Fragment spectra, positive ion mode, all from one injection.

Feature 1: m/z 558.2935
104.1067 / 100 C5H14NO+, 499.2207 / 29 C23H41KO7P+ (C3H9N lost), 558.2894 / 10 precursor, 319.1938 / 10, 502.2600 / 5, 443.1863 / 3, 455.1854 / 3, 133.0859 / 2, 162.9557 / 2
Identity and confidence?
Probably LPC 18:2, C26H50NO7P, as [M+K]+. Another ion of the same compound would help confirm this. Confidence 0.78. Eluted at 409 s.

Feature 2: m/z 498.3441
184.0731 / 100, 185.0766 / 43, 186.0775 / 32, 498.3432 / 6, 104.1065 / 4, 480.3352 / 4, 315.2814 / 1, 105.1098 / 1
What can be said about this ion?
Ion formula probably C24H51NO7P+. The selected precursor is its M+2 isotope peak. Confidence 0.80. Eluted at 427 s.

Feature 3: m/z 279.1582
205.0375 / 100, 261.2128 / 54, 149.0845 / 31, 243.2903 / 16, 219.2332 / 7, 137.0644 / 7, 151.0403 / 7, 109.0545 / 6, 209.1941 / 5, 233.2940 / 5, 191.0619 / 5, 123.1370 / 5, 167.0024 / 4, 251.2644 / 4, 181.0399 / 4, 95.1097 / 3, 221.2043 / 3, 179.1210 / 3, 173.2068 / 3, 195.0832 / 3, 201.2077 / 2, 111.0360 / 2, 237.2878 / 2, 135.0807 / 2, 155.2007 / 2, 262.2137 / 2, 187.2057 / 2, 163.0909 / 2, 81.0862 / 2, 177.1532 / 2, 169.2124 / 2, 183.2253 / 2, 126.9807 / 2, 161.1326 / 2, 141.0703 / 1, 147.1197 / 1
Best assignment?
Composition C16H23O4+; not identified further. This scan alone may not settle the call. Much of the strong signal is not assigned to this ion. Eluted at 418 s.

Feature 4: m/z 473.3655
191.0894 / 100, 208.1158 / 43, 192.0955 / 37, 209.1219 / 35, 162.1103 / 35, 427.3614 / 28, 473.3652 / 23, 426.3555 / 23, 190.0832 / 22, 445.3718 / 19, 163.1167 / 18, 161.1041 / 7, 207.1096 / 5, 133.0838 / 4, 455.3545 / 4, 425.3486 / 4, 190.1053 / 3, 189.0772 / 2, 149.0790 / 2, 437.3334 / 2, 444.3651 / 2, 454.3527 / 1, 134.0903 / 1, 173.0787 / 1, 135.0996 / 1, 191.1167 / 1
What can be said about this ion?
Losses from the precursor: CO to 445.3718, CH2O2 to 427.3614. Formula: undetermined. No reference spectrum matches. Eluted at 422 s.

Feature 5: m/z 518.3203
146.9817 / 100 C2H5NaO4P+, 459.2479 / 100 C21H41NaO7P+ (C3H9N lost), 313.2735 / 72 C19H37O3+, 518.3215 / 21 precursor, 335.2553 / 3, 104.1068 / 2, 257.2474 / 2, 239.2364 / 1
Identity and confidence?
A weak lead: LPC 16:0, C24H50NO7P, [M+Na]+. Confidence 0.64. Eluted at 425 s.

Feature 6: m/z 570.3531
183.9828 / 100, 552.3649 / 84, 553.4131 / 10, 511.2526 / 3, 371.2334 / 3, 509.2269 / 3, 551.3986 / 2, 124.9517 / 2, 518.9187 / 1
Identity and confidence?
Composition C30H53NO7P+; not identified further. This scan alone may not settle the call. Much of the strong signal is not assigned to this ion. Eluted at 398 s.

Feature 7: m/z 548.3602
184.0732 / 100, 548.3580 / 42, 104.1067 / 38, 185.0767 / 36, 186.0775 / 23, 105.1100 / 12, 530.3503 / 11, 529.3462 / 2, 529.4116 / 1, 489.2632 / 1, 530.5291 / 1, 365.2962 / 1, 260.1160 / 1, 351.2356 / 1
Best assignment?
Losses from the precursor: H2O to 530.3503. Fragments with one fitting formula: 104.1067 C5H14NO+. Possible markers: 104.1067 (choline). Formula: undetermined. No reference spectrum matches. Eluted at 431 s.

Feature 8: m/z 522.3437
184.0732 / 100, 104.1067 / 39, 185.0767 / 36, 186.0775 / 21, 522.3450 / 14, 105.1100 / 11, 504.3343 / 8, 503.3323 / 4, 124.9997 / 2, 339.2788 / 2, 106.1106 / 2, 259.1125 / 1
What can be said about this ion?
A weak lead: LPC 18:2, C26H50NO7P, [M+H]+. The selected precursor is its M+2 isotope peak. Confidence 0.51. Eluted at 401 s.

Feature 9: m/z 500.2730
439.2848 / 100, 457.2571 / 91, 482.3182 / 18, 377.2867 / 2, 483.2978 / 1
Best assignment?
Composition C23H44NNaO7P+; not identified further. This scan alone may not settle the call. Eluted at 416 s.

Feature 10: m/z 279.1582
279.1574 / 100 precursor, 149.0233 / 68 C8H5O3+, 261.2208 / 36, 95.0852 / 33 C7H11+, 109.1010 / 30 C8H13+, 123.1169 / 24 C9H15+, 137.1322 / 22 C10H17+, 121.1010 / 16 C9H13+, 261.1460 / 12, 195.1380 / 12 C12H19O2+ (C4H4O2 lost), 137.0961 / 11 C9H13O+, 209.1538 / 11 C13H21O2+ (C3H2O2 lost), 243.2105 / 11, 135.1168 / 11 C10H15+, 191.1429 / 11 C13H19O+ (C3H4O3 lost), 149.1323 / 11 C11H17+, 173.1321 / 10 C13H17+, 261.1828 / 9, 151.1479 / 9 C11H19+, 243.1368 / 9 C16H19O2+ (2 H2O lost), 139.1119 / 9 C9H15O+, 163.1117 / 9 C11H15O+, 233.1169 / 9 C14H17O3+ (C2H6O lost), 123.0801 / 9 C8H11O+, 261.1097 / 8, 177.1270 / 8 C12H17O+, 107.0855 / 8 C8H11+, 159.1169 / 8 C12H15+, 223.1684 / 8 C14H23O2+ (C2O2 lost), 219.1870 / 8, 163.1479 / 7 C12H19+, 151.1113 / 7 C10H15O+, 165.1636 / 6 C12H21+, 221.1172 / 6 C13H17O3+ (C3H6O lost), 219.1391 / 6, 149.0964 / 6 C10H13O+
Which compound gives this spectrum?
Ion C16H23O4+, likely [M+H]+ of C16H22O4; structure open. Confidence 0.94. Eluted at 417 s.
Candidates for C16H22O4 [M+H]+, with the chance of each: Dibutyl phthalate, CCCCOC(=O)c1ccccc1C(=O)OCCCC: 0.30 | Diisobutyl phthalate, CC(C)COC(=O)c1ccccc1C(=O)OCC(C)C: 0.10 | MEHP, CCCCC(CC)COC(=O)c1ccccc1C(=O)O: 0.04 | not listed: 0.56

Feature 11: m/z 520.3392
184.0732 / 100 C5H15NO4P+, 461.2535 / 49, 520.3332 / 49 precursor, 104.1067 / 32 C5H14NO+, 146.9816 / 24, 460.2512 / 17, 502.4978 / 10, 315.2796 / 10, 502.3297 / 9 C26H49NO6P+ (H2O lost), 314.2767 / 6, 148.9859 / 5, 313.2732 / 4, 147.9850 / 3, 264.2678 / 2, 280.2631 / 2, 501.3927 / 2, 459.2427 / 1, 484.3837 / 1, 466.3721 / 1, 258.1104 / 1
What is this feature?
A weak lead: LPC 18:2, C26H50NO7P, [M+H]+. Confidence 0.58. Eluted at 432 s.

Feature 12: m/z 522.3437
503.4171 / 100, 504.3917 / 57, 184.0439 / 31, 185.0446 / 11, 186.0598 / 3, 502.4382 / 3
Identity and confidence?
Ion formula probably C26H51NO7P+. The selected precursor is its M+2 isotope peak. Eluted at 401 s.

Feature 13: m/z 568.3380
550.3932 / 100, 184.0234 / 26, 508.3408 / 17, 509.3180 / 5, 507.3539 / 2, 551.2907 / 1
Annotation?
Ion formula probably C30H51NO7P+. Much of the strong signal is not assigned to this ion. Eluted at 384 s.

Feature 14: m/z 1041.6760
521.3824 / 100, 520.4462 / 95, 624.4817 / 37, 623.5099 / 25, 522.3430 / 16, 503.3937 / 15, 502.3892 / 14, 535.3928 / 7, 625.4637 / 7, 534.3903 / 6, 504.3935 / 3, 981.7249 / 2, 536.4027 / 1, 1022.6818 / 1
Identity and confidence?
Ion formula probably C52H101N2O14P2+. The selected precursor is its M+2 isotope peak. Eluted at 408 s.

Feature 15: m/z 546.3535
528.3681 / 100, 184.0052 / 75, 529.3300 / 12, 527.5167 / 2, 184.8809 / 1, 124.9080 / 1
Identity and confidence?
Ion formula probably C28H53NO7P+. This scan alone may not settle the call. Much of the strong signal is not assigned to this ion. Eluted at 421 s.

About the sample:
Source: Homo sapiens
MS platform: LTQ Velos ETD
Clinical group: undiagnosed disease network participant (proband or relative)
Material: blood plasma
Method: LC-MS/MS lipidomics positive mode
Study: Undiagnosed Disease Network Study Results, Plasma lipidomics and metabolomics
